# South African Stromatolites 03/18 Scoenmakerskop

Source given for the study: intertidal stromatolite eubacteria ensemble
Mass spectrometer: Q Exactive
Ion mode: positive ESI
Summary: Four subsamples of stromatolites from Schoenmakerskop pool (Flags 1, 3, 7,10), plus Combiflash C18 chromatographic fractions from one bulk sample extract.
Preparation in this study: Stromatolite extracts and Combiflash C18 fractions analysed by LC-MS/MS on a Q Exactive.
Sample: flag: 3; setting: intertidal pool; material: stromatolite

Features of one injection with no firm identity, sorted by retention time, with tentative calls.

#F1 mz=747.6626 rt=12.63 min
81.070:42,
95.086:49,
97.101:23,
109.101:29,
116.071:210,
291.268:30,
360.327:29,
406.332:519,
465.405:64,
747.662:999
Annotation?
Low-mass fragments fit 116.071 C5H10NO2+, 109.101 C8H13+, 95.086 C7H11+, 81.070 C6H9+. Candidate ion formulas, none certain: C46H87N2O5+, score 0.13.

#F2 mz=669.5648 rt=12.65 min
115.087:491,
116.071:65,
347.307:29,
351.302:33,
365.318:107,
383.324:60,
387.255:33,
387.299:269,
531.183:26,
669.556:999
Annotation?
Low-mass fragments fit 116.071 C5H10NO2+, 115.087 C5H11N2O+.

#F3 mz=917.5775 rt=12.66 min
479.245:75,
493.259:42,
537.249:59 <C32H33N4O4+>,
551.265:999 <C33H35N4O4+>,
552.273:217,
579.262:38,
607.256:39,
639.281:200 <C36H39N4O7+>,
830.569:56,
917.573:132 <C56H77N4O7+ precursor>
What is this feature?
Ion formula probably C56H77N4O7+.
Structure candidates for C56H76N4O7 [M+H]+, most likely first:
  C=Cc1c(C)c2cc3nc(c4c5nc(cc6[nH]c(cc1[nH]2)c(C)c6CC)C(C)=C5C(=O)OC4(OC)C(=O)OC)C(CCC(=O)OCC=C(C)CCCC(C)CCCC(C)CCCC(C)C)C3C, p=12%
  C=Cc1c2[nH]c(c1C)C=C1N=C(C(=C(O)C(=O)OC)C3=NC(=CC4=NC(=C2)C(C)=C4CC)C(C)=C3C(=O)OC)C(CCC(=O)OCC=C(C)CCCC(C)CCCC(C)CCCC(C)C)C1C, p=6%
  none of these, p=82%

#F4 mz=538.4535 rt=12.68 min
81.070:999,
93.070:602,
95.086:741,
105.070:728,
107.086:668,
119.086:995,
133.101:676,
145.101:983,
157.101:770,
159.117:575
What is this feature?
Low-mass fragments fit 159.117 C12H15+, 157.101 C12H13+, 145.101 C11H13+, 133.101 C10H13+, 119.086 C9H11+, 107.086 C8H11+, 105.070 C8H9+, 95.086 C7H11+, 93.070 C7H9+, 81.070 C6H9+.

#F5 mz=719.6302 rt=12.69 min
81.070:47 <C6H9+>,
83.086:23 <C6H11+>,
95.086:57 <C7H11+>,
109.101:33 <C8H13+>,
116.071:227 <C5H10NO2+>,
263.237:32 <C18H31O+>,
332.295:31 <C22H38NO+>,
378.300:563 <C23H40NO3+>,
437.374:73 <C26H49N2O3+>,
719.630:999 <C44H83N2O5+ precursor>
What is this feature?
Ion formula probably C44H83N2O5+.

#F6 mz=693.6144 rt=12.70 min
83.086:34 <C6H11+>,
95.086:22,
97.101:30 <C7H13+>,
116.071:215 <C5H10NO2+>,
121.101:23 <C9H13+>,
237.221:47 <C16H29O+>,
306.279:26 <C20H36NO+>,
352.285:558 <C21H38NO3+>,
411.358:73 <C24H47N2O3+>,
693.614:999 <C42H81N2O5+ precursor>
What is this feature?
Likely formula C42H80N2O5 ([M+H]+, ion C42H81N2O5+). Likely class: Carboxylic acids and derivatives. A better scan would help confirm this.
Structure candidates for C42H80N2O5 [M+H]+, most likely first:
  CCCCCCCCC=CCCCCCCCC(=O)OC(CCCCCCCCCC)CCCCCCCC(=O)NC(CCCN)C(=O)O, p=12%
  CCCCCCCCC=CCCCCCCCC(=O)OC(CCCCCCCCCCCCCCCC)CC(=O)NC(CCCN)C(=O)O (in silico), p=5%
  CCCCCCCCCCCCCCCC(CC(=O)NC(CCCN)C(=O)O)OC(=O)CCCCCCCCCC1CC1CCCCCC, p=4%
  none of these, p=79%

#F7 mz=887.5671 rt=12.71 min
477.230:235,
479.246:225,
533.258:220 <C33H33N4O3+>,
551.265:999 <C33H35N4O4+>,
591.261:354 <C35H35N4O5+>,
593.277:193 <C35H37N4O5+>,
609.273:214 <C35H37N4O6+>,
610.279:861 <C35H38N4O6+•>,
611.287:321 <C35H39N4O6+>,
887.563:564 <C55H75N4O6+ precursor>
What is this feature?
Likely formula C55H74N4O6 ([M+H]+, ion C55H75N4O6+). Likely class: Tetrapyrroles and derivatives.

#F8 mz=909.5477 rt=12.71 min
514.237:136,
537.228:211,
539.240:116,
555.236:234 <C33H32N4NaO3+>,
556.244:81,
557.253:999,
601.242:296,
631.254:138,
633.268:267,
909.550:634 <C55H74N4NaO6+ precursor>
What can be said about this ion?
Ion formula probably C55H74N4NaO6+. A better scan would help confirm this.

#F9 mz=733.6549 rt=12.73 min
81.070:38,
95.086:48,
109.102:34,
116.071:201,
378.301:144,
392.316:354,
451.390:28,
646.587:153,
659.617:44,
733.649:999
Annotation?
Low-mass fragments fit 116.071 C5H10NO2+, 109.102 C8H13+, 95.086 C7H11+, 81.070 C6H9+.

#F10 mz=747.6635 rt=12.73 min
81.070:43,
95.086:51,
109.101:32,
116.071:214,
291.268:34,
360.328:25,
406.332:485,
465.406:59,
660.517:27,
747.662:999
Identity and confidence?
Low-mass fragments fit 116.071 C5H10NO2+, 109.101 C8H13+, 95.086 C7H11+, 81.070 C6H9+.

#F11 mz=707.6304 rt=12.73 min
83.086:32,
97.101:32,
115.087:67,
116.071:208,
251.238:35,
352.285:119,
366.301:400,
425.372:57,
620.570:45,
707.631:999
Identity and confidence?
Low-mass fragments fit 116.071 C5H10NO2+, 115.087 C5H11N2O+, 97.101 C7H13+, 83.086 C6H11+.

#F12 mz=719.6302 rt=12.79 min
81.070:51 <C6H9+>,
83.086:23 <C6H11+>,
95.086:56 <C7H11+>,
109.101:31 <C8H13+>,
116.071:215 <C5H10NO2+>,
263.237:29 <C18H31O+>,
332.294:27 <C22H38NO+>,
378.301:519 <C23H40NO3+>,
437.374:69 <C26H49N2O3+>,
719.630:999 <C44H83N2O5+ precursor>
Which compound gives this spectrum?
Ion formula probably C44H83N2O5+.

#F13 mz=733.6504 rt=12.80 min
81.070:45 <C6H9+>,
91.905:29,
95.086:39 <C7H11+>,
109.101:34 <C8H13+>,
116.071:201 <C5H10NO2+>,
123.117:29 <C9H15+>,
378.301:176 <C23H40NO3+>,
392.317:287 <C24H42NO3+>,
646.586:48,
733.648:999 <C45H85N2O5+ precursor>
Which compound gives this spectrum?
Ion formula probably C45H85N2O5+.

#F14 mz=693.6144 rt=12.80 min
83.086:36 <C6H11+>,
95.086:19,
97.101:28 <C7H13+>,
116.071:212 <C5H10NO2+>,
237.221:38 <C16H29O+>,
306.279:24 <C20H36NO+>,
308.295:23 <C20H38NO+>,
352.285:508 <C21H38NO3+>,
411.358:62 <C24H47N2O3+>,
693.614:999 <C42H81N2O5+ precursor>
Identity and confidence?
Likely formula C42H80N2O5 ([M+H]+, ion C42H81N2O5+). Likely class: Carboxylic acids and derivatives. A better scan would help confirm this.
Structure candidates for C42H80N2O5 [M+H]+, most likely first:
  CCCCCCCCC=CCCCCCCCC(=O)OC(CCCCCCCCCC)CCCCCCCC(=O)NC(CCCN)C(=O)O, p=12%
  CCCCCCCCC=CCCCCCCCC(=O)OC(CCCCCCCCCCCCCCCC)CC(=O)NC(CCCN)C(=O)O (in silico), p=5%
  CCCCCCCCCCCCCCCC(CC(=O)NC(CCCN)C(=O)O)OC(=O)CCCCCCCCCC1CC1CCCCCC, p=4%
  none of these, p=79%

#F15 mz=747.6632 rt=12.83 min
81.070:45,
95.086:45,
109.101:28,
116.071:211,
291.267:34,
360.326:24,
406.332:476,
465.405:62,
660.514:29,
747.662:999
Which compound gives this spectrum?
Low-mass fragments fit 116.071 C5H10NO2+, 109.101 C8H13+, 95.086 C7H11+, 81.070 C6H9+.

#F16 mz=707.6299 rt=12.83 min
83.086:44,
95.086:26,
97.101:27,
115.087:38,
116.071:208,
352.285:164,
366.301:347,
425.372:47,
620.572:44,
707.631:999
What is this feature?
Low-mass fragments fit 116.071 C5H10NO2+, 115.087 C5H11N2O+, 97.101 C7H13+, 95.086 C7H11+, 83.086 C6H11+. Candidate ion formulas, none certain: C43H83N2O5+, score 0.24.

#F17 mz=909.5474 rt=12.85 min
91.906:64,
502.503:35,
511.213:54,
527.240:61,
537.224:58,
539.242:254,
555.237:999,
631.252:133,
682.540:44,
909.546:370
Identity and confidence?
Likely formula C55H74N4O6 ([M+Na]+, ion C55H74N4NaO6+). Likely class: Tetrapyrroles and derivatives. This ion alone may not settle the call.

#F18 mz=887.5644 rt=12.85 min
475.211:97,
531.240:79 <C33H31N4O3+>,
533.256:301 <C33H33N4O3+>,
549.249:970 <C33H33N4O4+>,
591.260:174 <C35H35N4O5+>,
592.274:170 <C37H38NO6+>,
593.276:273 <C35H37N4O5+>,
608.265:334 <C35H36N4O6+•>,
609.272:828 <C35H37N4O6+>,
887.563:999 <C55H75N4O6+ precursor>
What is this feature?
Likely formula C55H74N4O6 ([M+H]+, ion C55H75N4O6+). Likely class: Tetrapyrroles and derivatives.

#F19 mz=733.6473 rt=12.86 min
81.070:29 <C6H9+>,
95.086:37 <C7H11+>,
116.071:207 <C5H10NO2+>,
378.300:201 <C23H40NO3+>,
392.316:289 <C24H42NO3+>,
437.373:28 <C26H49N2O3+>,
451.392:37 <C27H51N2O3+>,
646.591:72,
659.609:33 <C42H79N2O3+>,
733.646:999 <C45H85N2O5+ precursor>
Identity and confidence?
Ion formula probably C45H85N2O5+.

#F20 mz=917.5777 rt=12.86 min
479.245:59,
537.250:47 <C32H33N4O4+>,
547.235:31,
551.265:999 <C33H35N4O4+>,
552.274:215,
579.261:72 <C34H35N4O5+>,
607.254:39,
639.283:239 <C36H39N4O7+>,
830.569:58,
917.573:164 <C56H77N4O7+ precursor>
Which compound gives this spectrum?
Ion formula probably C56H77N4O7+.
Structure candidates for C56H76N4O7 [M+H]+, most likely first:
  C=Cc1c(C)c2cc3nc(c4c5nc(cc6[nH]c(cc1[nH]2)c(C)c6CC)C(C)=C5C(=O)OC4(OC)C(=O)OC)C(CCC(=O)OCC=C(C)CCCC(C)CCCC(C)CCCC(C)C)C3C, p=12%
  C=Cc1c2[nH]c(c1C)C=C1N=C(C(=C(O)C(=O)OC)C3=NC(=CC4=NC(=C2)C(C)=C4CC)C(C)=C3C(=O)OC)C(CCC(=O)OCC=C(C)CCCC(C)CCCC(C)CCCC(C)C)C1C, p=6%
  none of these, p=82%

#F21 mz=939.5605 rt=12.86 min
497.229:121,
501.225:332,
515.241:158,
557.256:298,
573.247:999,
574.254:114,
585.249:270,
629.236:551 <C35H34N4NaO6+>,
661.262:448,
939.561:791 <C56H76N4NaO7+ precursor>
Best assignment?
Ion formula probably C56H76N4NaO7+. This ion alone may not settle the call.

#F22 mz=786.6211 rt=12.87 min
85.028:33,
113.060:58 <C6H9O2+>,
184.074:79 <C10H11NNaO+>,
395.316:55,
417.298:120,
430.329:47 <C25H45NNaO3+>,
699.554:999,
712.582:210 <C43H79NNaO5+>,
727.548:32,
786.621:752 <C46H85NNaO7+ precursor>
Identity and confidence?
Ion formula probably C46H85NNaO7+. This ion alone may not settle the call.

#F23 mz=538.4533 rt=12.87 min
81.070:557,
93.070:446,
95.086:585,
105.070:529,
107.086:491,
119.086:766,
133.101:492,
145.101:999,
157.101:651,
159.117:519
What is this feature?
Low-mass fragments fit 159.117 C12H15+, 157.101 C12H13+, 145.101 C11H13+, 133.101 C10H13+, 119.086 C9H11+, 107.086 C8H11+, 105.070 C8H9+, 95.086 C7H11+, 93.070 C7H9+, 81.070 C6H9+.

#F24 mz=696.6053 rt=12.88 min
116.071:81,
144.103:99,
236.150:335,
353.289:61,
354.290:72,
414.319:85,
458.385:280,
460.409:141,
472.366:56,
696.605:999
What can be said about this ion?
Low-mass fragments fit 144.103 C7H14NO2+, 116.071 C5H10NO2+.

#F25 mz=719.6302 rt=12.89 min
81.070:57 <C6H9+>,
83.086:25 <C6H11+>,
95.086:61 <C7H11+>,
109.101:36 <C8H13+>,
116.071:241 <C5H10NO2+>,
263.237:30 <C18H31O+>,
332.295:27 <C22H38NO+>,
378.301:577 <C23H40NO3+>,
437.374:79 <C26H49N2O3+>,
719.630:999 <C44H83N2O5+ precursor>
What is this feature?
Ion formula probably C44H83N2O5+.

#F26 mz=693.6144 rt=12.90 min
81.070:20,
83.086:39 <C6H11+>,
97.101:30 <C7H13+>,
116.071:215 <C5H10NO2+>,
121.101:21,
237.221:49 <C16H29O+>,
306.279:27 <C20H36NO+>,
352.285:526 <C21H38NO3+>,
411.358:65 <C24H47N2O3+>,
693.614:999 <C42H81N2O5+ precursor>
Identity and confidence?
Likely formula C42H80N2O5 ([M+H]+, ion C42H81N2O5+). Likely class: Carboxylic acids and derivatives. A better scan would help confirm this.
Structure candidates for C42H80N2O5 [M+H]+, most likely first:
  CCCCCCCCC=CCCCCCCCC(=O)OC(CCCCCCCCCC)CCCCCCCC(=O)NC(CCCN)C(=O)O, p=12%
  CCCCCCCCC=CCCCCCCCC(=O)OC(CCCCCCCCCCCCCCCC)CC(=O)NC(CCCN)C(=O)O (in silico), p=5%
  CCCCCCCCCCCCCCCC(CC(=O)NC(CCCN)C(=O)O)OC(=O)CCCCCCCCCC1CC1CCCCCC, p=4%
  none of these, p=79%

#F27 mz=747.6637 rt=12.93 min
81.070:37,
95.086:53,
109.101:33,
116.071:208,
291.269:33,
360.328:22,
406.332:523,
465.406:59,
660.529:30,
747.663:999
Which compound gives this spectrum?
Low-mass fragments fit 116.071 C5H10NO2+, 109.101 C8H13+, 95.086 C7H11+, 81.070 C6H9+.

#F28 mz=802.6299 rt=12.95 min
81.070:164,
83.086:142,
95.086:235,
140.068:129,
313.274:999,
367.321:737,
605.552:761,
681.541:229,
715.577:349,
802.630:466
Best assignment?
Low-mass fragments fit 95.086 C7H11+, 83.086 C6H11+, 81.070 C6H9+.

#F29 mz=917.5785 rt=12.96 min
505.223:65,
521.219:237 <C31H29N4O4+>,
579.260:999 <C34H35N4O5+>,
581.240:111 <C33H33N4O6+>,
607.255:116 <C35H35N4O6+>,
623.251:67 <C35H35N4O7+>,
638.274:258 <C36H38N4O7+•>,
639.282:900 <C36H39N4O7+>,
859.537:42 <C53H71N4O6+>,
917.579:550 <C56H77N4O7+ precursor>
Identity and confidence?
Likely formula C56H76N4O7 ([M+H]+, ion C56H77N4O7+). Likely class: Tetrapyrroles and derivatives. A better scan would help confirm this.
Structure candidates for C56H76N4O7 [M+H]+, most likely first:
  C=Cc1c(C)c2cc3nc(c4c5nc(cc6[nH]c(cc1[nH]2)c(C)c6CC)C(C)=C5C(=O)OC4(OC)C(=O)OC)C(CCC(=O)OCC=C(C)CCCC(C)CCCC(C)CCCC(C)C)C3C, p=29%
  C=Cc1c2[nH]c(c1C)C=C1N=C(C(=C(O)C(=O)OC)C3=NC(=CC4=NC(=C2)C(C)=C4CC)C(C)=C3C(=O)OC)C(CCC(=O)OCC=C(C)CCCC(C)CCCC(C)CCCC(C)C)C1C, p=20%
  none of these, p=51%

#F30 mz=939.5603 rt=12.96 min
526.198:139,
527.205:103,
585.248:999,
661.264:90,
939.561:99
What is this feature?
Ion formula probably C56H76N4NaO7+. This ion alone may not settle the call.

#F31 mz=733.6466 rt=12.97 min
81.070:54 <C6H9+>,
83.086:27 <C6H11+>,
95.085:49 <C7H11+>,
97.101:30 <C7H13+>,
116.071:213 <C5H10NO2+>,
378.300:214 <C23H40NO3+>,
392.316:287 <C24H42NO3+>,
437.376:39 <C26H49N2O3+>,
646.590:54,
733.646:999 <C45H85N2O5+ precursor>
Identity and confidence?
Ion formula probably C45H85N2O5+.

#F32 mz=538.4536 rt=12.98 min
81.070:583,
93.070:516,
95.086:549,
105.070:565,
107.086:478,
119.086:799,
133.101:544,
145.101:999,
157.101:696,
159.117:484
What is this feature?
Low-mass fragments fit 159.117 C12H15+, 157.101 C12H13+, 145.101 C11H13+, 133.101 C10H13+, 119.086 C9H11+, 107.086 C8H11+, 105.070 C8H9+, 95.086 C7H11+, 93.070 C7H9+, 81.070 C6H9+.

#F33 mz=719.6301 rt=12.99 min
81.070:158 <C6H9+>,
83.086:88 <C6H11+>,
95.086:179 <C7H11+>,
109.101:99 <C8H13+>,
116.071:744 <C5H10NO2+>,
117.074:90,
378.301:915 <C23H40NO3+>,
379.304:999,
437.374:89 <C26H49N2O3+>,
438.377:131
What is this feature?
Ion formula probably C44H83N2O5+.

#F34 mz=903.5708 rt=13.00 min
479.244:146,
501.229:85,
519.240:116,
531.241:147,
547.234:648 <C33H31N4O4+>,
551.264:81,
575.226:179 <C34H31N4O5+>,
607.255:999 <C35H35N4O6+>,
625.271:424,
903.584:312
Identity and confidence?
Likely formula C55H74N4O7 ([M+H]+, ion C55H75N4O7+). Likely class: Tetrapyrroles and derivatives. A better scan would help confirm this.
Structure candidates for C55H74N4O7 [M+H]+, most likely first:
  C=Cc1c(C)c2cc3nc(c4c5nc(cc6[nH]c(cc1[nH]2)c(C)c6CC)C(C)=C5C(=O)OC4(O)C(=O)OC)C(CCC(=O)OCC=C(C)CCCC(C)CCCC(C)CCCC(C)C)C3C, p=21%
  C=Cc1c(C)c2cc3nc(c4c5[nH]c(cc6nc(cc1[nH]2)C(CO)=C6CC)c(C)c5C(=O)C4(O)C(=O)OC)C(CCC(=O)OCC=C(C)CCCC(C)CCCC(C)CCCC(C)C)C3C (in silico), p=7%
  none of these, p=72%
